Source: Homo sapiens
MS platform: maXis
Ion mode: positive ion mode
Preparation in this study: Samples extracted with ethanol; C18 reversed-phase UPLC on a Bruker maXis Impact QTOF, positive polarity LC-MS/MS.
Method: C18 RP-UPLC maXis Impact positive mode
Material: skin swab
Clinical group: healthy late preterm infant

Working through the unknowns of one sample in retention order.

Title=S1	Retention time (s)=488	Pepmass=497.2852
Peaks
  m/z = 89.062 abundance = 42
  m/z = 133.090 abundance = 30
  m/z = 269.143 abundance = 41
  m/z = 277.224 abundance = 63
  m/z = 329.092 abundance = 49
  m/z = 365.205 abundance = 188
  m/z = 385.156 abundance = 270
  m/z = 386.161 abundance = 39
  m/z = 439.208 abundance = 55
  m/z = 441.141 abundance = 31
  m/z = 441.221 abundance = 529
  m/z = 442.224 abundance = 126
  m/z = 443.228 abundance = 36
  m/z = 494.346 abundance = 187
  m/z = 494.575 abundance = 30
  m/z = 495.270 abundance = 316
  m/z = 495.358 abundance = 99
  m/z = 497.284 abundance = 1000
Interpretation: C28H43NaO4P+; most likely C28H43O4P as [M+Na]+. No structure assigned. Another ion of the same compound would help confirm this. Estimated probability 0.87.
Fragment ions: m/z 497.284 C28H43NaO4P+ precursor | m/z 441.221 C24H35NaO4P+ | m/z 385.156 C20H27NaO4P+ | m/z 329.092 C16H19NaO4P+

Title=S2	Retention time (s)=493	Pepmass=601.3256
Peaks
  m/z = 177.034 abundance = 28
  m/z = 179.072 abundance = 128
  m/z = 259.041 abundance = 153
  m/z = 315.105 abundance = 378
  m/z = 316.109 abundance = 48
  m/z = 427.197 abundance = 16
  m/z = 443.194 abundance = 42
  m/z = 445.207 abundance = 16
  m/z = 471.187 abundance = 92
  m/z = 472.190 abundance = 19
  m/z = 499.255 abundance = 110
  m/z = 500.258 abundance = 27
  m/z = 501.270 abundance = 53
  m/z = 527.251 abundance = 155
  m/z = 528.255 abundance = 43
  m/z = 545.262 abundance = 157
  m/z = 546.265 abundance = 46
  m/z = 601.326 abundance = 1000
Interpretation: Mass differences fit C4H8 to 545.262. Formula candidates: C30H49O12+ (98% of fragment height). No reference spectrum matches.

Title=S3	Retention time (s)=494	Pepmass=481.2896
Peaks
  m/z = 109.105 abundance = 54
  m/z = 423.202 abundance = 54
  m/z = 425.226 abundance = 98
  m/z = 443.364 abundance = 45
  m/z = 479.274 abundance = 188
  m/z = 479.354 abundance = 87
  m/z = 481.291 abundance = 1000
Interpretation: Ion formula probably C32H37N2O2+. A better scan would help confirm this.

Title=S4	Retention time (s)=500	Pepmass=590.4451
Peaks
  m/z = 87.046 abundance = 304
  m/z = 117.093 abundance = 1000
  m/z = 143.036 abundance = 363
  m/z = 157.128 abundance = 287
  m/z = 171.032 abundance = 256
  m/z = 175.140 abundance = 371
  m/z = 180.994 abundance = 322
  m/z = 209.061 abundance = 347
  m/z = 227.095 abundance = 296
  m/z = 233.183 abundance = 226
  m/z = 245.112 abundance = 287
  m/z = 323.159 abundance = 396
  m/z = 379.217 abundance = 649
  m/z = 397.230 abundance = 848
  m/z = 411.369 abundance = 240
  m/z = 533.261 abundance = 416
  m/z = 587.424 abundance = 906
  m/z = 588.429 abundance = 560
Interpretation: Small ions: 87.046 C4H7O2+. Formula candidates: C32H64NO6S+ (79% of fragment height). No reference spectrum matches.

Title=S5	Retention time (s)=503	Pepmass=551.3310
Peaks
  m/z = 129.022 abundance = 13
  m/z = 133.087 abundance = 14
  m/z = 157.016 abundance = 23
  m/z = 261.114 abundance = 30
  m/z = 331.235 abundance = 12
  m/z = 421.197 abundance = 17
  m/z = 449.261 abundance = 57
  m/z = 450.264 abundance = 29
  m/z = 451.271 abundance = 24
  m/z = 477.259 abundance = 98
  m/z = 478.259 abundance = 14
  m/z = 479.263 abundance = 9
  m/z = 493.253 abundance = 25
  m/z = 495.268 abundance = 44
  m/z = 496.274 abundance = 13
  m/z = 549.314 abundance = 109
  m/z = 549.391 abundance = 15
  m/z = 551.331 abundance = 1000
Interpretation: Ion formula probably C33H44FN2O4+. A better scan would help confirm this. Estimated probability 0.72.
Possible structures for C33H43FN2O4 [M+H]+ (probability): Cc1nc2c(cc(C3CCC(C)(C)CC3)n2C)c(-c2cc(F)c3c(c2C)CCCO3)c1C(OC(C)(C)C)C(=O)O (27%) | not listed (73%)
Fragment ions: m/z 551.331 C33H44FN2O4+ precursor | m/z 495.268 C29H36FN2O4+ | m/z 493.253 C29H34FN2O4+ | m/z 477.259 C29H34FN2O3+ | m/z 421.197 C25H26FN2O3+ | m/z 331.235 C20H31N2O2+ | m/z 261.114 C15H17O4+

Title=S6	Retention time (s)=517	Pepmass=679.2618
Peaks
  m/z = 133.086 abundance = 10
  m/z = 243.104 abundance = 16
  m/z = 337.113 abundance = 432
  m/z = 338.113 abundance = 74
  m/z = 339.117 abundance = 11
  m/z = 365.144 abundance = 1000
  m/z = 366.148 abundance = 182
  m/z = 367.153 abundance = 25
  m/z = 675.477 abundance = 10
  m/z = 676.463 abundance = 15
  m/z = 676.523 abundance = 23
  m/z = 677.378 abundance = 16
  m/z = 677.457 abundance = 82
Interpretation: Formula candidates: C33H43O15+ (78% of fragment height). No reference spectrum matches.

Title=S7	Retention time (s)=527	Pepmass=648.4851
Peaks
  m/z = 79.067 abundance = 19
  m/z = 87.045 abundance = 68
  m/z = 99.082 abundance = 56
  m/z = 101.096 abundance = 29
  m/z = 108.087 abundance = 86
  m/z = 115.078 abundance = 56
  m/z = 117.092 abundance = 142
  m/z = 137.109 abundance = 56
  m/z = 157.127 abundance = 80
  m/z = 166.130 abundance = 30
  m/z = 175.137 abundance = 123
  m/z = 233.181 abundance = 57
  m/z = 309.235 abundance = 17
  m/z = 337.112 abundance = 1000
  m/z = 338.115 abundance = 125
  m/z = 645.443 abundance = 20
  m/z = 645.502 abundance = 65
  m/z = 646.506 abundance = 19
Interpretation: Small ions: 137.109 C8H13N2+, 99.082 C6H11O+, 87.045 C4H7O2+. No formula scored well. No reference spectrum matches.

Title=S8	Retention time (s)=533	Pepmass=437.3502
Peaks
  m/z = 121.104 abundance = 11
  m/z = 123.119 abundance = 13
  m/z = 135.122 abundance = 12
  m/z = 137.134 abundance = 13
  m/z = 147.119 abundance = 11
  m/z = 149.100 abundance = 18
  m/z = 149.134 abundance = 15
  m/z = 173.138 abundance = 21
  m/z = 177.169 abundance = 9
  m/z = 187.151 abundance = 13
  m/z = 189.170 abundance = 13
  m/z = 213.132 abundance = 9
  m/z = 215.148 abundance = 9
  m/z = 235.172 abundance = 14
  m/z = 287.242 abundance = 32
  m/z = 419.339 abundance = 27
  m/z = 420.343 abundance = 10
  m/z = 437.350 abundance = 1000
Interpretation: Mass differences fit H2O to 419.339. Small ions: 149.134 C11H17+, 137.134 C10H17+. No formula scored well. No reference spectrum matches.
